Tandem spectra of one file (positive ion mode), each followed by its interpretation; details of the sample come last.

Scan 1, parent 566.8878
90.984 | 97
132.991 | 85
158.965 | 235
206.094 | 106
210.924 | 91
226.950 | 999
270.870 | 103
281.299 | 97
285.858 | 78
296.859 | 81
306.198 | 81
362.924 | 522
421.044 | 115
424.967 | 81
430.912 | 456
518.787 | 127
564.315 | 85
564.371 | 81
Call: Likely inorganic or metal-containing ion. A better scan would help confirm this. (p = 0.71). RT = 14.7 min

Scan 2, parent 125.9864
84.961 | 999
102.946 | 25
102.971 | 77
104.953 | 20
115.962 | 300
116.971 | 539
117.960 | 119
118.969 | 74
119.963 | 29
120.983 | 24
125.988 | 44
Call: Likely inorganic or metal-containing ion. (p = 0.80). RT = 14.7 min

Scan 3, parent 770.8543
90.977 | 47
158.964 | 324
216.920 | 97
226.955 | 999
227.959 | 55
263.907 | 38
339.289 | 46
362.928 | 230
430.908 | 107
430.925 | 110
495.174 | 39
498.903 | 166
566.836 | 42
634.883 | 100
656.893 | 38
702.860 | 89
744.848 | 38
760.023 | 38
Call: Reads as salt cluster ion (C11H7O18F6Na10+). A better scan would help confirm this. (p = 0.88). RT = 14.6 min

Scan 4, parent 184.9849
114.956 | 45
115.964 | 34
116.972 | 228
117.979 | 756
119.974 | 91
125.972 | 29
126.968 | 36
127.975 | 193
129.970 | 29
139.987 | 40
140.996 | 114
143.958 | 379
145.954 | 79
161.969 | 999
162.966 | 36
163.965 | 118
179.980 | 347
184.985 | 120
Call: Likely inorganic or metal-containing ion. (p = 0.80). RT = 14.7 min

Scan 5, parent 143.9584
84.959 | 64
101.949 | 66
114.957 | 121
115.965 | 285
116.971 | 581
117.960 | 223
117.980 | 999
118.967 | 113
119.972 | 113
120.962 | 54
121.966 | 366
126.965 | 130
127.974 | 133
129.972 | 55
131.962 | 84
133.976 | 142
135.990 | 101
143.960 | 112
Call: Likely inorganic or metal-containing ion. (p = 0.80). RT = 14.7 min

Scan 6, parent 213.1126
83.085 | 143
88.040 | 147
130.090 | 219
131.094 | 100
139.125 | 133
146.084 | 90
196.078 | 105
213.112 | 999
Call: Ion formula probably C12H13N4+. A better scan would help confirm this. RT = 14.7 min

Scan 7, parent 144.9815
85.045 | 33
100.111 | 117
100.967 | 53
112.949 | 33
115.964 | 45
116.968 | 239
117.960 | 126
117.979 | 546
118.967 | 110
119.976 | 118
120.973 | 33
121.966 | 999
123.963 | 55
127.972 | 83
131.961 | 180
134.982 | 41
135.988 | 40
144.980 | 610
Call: Likely inorganic or metal-containing ion. (p = 0.80). RT = 14.7 min

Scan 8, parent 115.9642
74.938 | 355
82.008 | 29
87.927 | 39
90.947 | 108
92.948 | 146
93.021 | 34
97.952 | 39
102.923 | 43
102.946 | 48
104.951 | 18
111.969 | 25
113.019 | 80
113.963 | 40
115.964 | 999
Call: Likely inorganic or metal-containing ion. (p = 0.80). RT = 14.7 min

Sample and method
MS platform: maXis
Method: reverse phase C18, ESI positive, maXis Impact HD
Run type: blank
Project: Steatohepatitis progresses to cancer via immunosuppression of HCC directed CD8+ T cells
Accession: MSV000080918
